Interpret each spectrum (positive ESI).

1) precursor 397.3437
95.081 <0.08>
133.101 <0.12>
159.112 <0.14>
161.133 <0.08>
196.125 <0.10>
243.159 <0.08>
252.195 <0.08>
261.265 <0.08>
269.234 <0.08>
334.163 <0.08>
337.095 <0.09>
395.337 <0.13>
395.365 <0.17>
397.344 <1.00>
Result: Best ion formula, uncertain: C28H45O+. This scan alone may not settle the call. tR 9.5 min.

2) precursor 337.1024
113.058 <0.02> <C4H10NaO2+>
214.039 <0.02>
335.191 <0.01>
337.104 <1.00> <precursor>
Result: Likely Diethylene glycol dibenzoate, O=C(OCCOCCOC(=O)c1ccccc1)c1ccccc1 (C18H18O5, [M+Na]+). Another ion of the same compound would help confirm this. Confidence 0.78. tR 9.5 min.

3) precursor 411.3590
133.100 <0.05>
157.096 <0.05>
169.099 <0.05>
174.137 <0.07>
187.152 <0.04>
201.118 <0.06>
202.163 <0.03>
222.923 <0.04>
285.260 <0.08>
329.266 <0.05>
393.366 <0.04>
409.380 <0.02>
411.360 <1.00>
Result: Best ion formula, uncertain: C29H47O+. This scan alone may not settle the call. tR 9.2 min.

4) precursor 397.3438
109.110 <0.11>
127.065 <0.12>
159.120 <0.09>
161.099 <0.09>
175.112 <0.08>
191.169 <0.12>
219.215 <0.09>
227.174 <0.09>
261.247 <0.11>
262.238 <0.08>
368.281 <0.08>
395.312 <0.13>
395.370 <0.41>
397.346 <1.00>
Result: Best ion formula, uncertain: C28H45O+. This scan alone may not settle the call. tR 9.4 min.

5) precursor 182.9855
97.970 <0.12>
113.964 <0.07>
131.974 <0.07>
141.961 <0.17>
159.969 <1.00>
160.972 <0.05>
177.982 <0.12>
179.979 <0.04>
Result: Likely inorganic or metal-containing ion. Confidence 0.80. tR 10.0 min.

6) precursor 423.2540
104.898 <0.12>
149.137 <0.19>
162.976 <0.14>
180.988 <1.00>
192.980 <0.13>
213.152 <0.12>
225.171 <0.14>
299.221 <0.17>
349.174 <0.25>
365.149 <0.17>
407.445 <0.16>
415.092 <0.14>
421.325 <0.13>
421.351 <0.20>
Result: Best ion formula, uncertain: C20H40O7P+. This scan alone may not settle the call. tR 9.2 min.

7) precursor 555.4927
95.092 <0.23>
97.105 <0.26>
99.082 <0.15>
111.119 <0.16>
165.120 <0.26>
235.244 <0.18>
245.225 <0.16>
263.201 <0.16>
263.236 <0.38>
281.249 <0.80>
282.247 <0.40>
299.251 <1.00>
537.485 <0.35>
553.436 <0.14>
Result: Best ion formula, uncertain: C34H67O5+. This scan alone may not settle the call. Much of the strong signal is not assigned to this ion. tR 9.5 min.

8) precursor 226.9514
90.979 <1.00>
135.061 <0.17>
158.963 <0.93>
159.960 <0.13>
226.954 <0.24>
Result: Probably not a sample metabolite as such: salt cluster ion, C3HO4F3Na3+. This scan alone may not settle the call. Confidence 0.95. tR 9.9 min.

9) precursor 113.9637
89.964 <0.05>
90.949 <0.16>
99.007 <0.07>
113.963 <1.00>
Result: Likely inorganic or metal-containing ion. This scan alone may not settle the call. Confidence 0.78. tR 10.0 min.

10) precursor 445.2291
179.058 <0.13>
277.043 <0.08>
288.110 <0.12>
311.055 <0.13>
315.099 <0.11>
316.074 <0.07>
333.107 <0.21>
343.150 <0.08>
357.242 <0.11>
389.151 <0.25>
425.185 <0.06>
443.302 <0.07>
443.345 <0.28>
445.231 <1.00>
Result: Best ion formula, uncertain: C20H39NaO7P+. This scan alone may not settle the call. tR 9.9 min.

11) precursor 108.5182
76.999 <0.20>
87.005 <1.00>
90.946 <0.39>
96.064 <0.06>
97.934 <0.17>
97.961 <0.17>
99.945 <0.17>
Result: Likely inorganic or metal-containing ion. This scan alone may not settle the call. Confidence 0.78. tR 10.0 min.

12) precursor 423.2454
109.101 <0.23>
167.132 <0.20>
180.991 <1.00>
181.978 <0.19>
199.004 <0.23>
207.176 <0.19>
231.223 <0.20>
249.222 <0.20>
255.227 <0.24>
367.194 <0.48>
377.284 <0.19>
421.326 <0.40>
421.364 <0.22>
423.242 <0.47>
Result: Best ion formula, uncertain: C20H40O7P+. This scan alone may not settle the call. tR 9.2 min.

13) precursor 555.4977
97.100 <0.29> <C7H13+>
125.134 <0.12> <C9H17+>
157.072 <0.12>
197.149 <0.15>
211.171 <0.12> <C13H23O2+>
246.219 <0.27>
257.263 <0.14>
263.237 <0.36> <C18H31O+>
281.248 <0.82> <C18H33O2+>
282.255 <0.21>
299.258 <1.00> <C18H35O3+>
300.234 <0.15>
537.471 <0.50>
538.490 <0.20>
Result: Best ion formula, uncertain: C34H67O5+. Confidence 0.78. tR 9.4 min.

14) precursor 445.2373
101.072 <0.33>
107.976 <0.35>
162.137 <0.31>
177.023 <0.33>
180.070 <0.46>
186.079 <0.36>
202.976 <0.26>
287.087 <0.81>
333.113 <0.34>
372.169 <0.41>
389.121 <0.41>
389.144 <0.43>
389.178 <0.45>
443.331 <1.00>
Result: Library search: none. No confident formula. Precursor loses C4H8 to 389.178. Small ions: 101.072 C4H9N2O+. tR 9.9 min.

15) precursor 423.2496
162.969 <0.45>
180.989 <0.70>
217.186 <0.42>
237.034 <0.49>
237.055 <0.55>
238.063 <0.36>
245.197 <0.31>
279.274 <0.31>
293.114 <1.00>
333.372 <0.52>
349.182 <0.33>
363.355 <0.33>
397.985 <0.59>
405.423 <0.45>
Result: Best ion formula, uncertain: C20H40O7P+. This scan alone may not settle the call. Much of the strong signal is not assigned to this ion. tR 9.3 min.

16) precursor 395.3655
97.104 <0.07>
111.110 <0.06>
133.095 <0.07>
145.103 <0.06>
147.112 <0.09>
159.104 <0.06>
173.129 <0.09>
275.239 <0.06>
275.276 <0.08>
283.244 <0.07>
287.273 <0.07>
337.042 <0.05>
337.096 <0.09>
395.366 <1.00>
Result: Best ion formula, uncertain: C29H47+. This scan alone may not settle the call. tR 9.3 min.

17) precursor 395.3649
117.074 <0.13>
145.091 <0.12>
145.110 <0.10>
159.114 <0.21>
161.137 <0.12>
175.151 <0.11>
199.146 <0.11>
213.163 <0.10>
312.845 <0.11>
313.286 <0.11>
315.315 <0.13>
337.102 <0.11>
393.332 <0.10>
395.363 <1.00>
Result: Best ion formula, uncertain: C29H47+. This scan alone may not settle the call. Much of the strong signal is not assigned to this ion. tR 9.2 min.

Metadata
Sample origin: Homo sapiens
MS platform: maXis
Preparation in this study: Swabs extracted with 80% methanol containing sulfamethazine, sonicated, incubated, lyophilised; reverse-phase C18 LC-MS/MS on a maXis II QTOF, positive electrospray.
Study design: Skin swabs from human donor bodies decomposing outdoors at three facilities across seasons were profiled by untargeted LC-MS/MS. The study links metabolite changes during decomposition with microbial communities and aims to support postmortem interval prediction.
Clinical group: deceased
Treatment: decomposition of donor body outdoors
Extract: 80% methanol
Method: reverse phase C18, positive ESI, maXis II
Material: skin swab
Study: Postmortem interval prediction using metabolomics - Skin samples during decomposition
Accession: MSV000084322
